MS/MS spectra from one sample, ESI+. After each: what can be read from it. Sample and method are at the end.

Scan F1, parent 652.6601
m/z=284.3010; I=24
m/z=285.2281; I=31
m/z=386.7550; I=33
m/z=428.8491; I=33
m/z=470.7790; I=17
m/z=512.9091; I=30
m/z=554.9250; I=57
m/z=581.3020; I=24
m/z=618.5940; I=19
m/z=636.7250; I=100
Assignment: Ion formula probably C42H86NO3+. This scan alone may not settle the call. Some main peaks are unassigned, so the spectrum may be mixed. Retention 2177 s.

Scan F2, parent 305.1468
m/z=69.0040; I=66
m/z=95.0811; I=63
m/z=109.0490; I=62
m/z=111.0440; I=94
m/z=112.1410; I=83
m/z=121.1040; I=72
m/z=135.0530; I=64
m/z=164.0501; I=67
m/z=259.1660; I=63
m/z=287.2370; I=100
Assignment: Ion formula probably C14H22N2NaO4+. Another ion of the same compound would help confirm this. Retention 2177 s.

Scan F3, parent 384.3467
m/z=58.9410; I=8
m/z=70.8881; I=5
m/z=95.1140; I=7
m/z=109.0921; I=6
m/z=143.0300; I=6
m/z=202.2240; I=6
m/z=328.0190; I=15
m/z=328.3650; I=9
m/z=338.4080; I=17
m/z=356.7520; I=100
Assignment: Ion formula probably C23H46NO3+. This scan alone may not settle the call. Some main peaks are unassigned, so the spectrum may be mixed. Retention 2176 s.

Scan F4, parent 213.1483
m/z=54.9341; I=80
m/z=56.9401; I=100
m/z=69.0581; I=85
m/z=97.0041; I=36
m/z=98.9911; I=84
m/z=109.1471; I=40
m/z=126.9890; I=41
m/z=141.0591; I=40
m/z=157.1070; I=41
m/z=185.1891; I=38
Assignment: Unassigned. Retention 2174 s.

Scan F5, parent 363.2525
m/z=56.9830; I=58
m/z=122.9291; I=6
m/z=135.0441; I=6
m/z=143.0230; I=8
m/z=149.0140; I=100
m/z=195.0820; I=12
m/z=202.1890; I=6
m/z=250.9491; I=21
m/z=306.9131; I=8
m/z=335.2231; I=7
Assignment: Ion formula probably C22H35O4+. Some main peaks are unassigned, so the spectrum may be mixed. Retention 2176 s.

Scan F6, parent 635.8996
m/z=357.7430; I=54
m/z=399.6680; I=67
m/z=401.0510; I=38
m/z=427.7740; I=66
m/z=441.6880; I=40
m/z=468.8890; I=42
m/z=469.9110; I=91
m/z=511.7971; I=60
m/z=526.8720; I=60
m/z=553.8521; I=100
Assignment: Reads as inorganic or metal-containing ion. Retention 2175 s.

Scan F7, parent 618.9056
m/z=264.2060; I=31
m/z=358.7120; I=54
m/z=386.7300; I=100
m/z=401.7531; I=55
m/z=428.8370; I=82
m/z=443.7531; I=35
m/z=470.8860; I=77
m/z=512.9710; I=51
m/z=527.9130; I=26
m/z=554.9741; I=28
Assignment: Reads as inorganic or metal-containing ion. Retention 2178 s.

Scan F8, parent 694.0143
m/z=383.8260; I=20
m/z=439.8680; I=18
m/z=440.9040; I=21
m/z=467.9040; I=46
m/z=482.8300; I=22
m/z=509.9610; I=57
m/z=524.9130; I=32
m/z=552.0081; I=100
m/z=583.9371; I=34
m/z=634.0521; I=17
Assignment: Reads as inorganic or metal-containing ion. Retention 2173 s.

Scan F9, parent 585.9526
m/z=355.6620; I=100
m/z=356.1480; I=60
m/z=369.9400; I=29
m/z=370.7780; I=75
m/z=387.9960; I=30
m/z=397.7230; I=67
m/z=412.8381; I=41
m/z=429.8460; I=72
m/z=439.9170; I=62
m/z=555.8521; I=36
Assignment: Reads as inorganic or metal-containing ion. Retention 2179 s.

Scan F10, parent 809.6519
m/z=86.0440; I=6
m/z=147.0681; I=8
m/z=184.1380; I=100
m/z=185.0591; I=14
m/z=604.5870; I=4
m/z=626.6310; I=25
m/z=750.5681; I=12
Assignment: Ion formula probably C47H90N2O6P+. This scan alone may not settle the call. Retention 2176 s.

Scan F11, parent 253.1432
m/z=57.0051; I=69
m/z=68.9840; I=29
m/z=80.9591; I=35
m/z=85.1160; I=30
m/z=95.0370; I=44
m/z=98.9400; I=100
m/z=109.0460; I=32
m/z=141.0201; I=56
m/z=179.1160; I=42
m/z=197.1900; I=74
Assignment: No confident match or formula. Retention 2173 s.

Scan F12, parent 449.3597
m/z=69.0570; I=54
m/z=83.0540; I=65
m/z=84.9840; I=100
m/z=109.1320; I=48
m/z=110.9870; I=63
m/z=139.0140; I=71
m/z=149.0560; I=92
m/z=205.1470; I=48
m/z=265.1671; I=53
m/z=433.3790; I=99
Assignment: Ion formula probably C26H50NaO4+. Another ion of the same compound would help confirm this. Some main peaks are unassigned, so the spectrum may be mixed. Retention 2178 s.

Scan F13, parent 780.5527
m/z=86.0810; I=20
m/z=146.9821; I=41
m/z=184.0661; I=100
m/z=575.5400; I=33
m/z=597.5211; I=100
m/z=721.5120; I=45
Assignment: Ion formula probably C42H80NNaO8P+. Another ion of the same compound would help confirm this. Retention 2177 s.
Peak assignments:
- 146.9821 C2H5NaO4P+

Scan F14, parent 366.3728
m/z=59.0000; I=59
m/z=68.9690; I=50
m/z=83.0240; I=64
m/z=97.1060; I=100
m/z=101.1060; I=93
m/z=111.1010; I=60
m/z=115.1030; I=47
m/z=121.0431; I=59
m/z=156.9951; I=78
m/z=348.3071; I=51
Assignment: No annotation. Retention 2174 s.

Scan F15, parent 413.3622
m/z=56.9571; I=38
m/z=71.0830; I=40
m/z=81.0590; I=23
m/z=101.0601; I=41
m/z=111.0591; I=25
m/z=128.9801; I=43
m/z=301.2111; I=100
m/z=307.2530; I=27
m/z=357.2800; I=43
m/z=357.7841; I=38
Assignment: Ion formula probably C25H49O4+. Retention 2177 s.

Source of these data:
Source: Homo sapiens
Acquired on: Orbitrap Eclipse
This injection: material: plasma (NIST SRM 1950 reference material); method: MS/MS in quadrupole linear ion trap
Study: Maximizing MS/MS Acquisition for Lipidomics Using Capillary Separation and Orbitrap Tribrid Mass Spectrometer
